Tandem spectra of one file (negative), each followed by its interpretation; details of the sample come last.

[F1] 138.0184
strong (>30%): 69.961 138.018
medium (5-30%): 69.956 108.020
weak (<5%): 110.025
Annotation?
Reads as inorganic or metal-containing ion. A better scan would help confirm this. Estimated probability 0.78. RT 1957 s. CE 21.5.

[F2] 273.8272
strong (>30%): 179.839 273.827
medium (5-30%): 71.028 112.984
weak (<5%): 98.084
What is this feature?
Reads as inorganic or metal-containing ion. Estimated probability 0.80. RT 1958 s. CE 21.5.

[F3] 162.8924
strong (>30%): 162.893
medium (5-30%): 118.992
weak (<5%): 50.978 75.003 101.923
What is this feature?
Reads as inorganic or metal-containing ion. A better scan would help confirm this. Estimated probability 0.78. RT 1958 s. CE 21.5.

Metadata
Sample origin: Solanum lycopersicum
Acquired on: Thermo Q Exactive Plus Orbitrap
Treatment: hypoxia (48 h waterlogging)
Strain: Moneymaker
Material: roots
Method: C30 reversed phase, negative mode
Extract: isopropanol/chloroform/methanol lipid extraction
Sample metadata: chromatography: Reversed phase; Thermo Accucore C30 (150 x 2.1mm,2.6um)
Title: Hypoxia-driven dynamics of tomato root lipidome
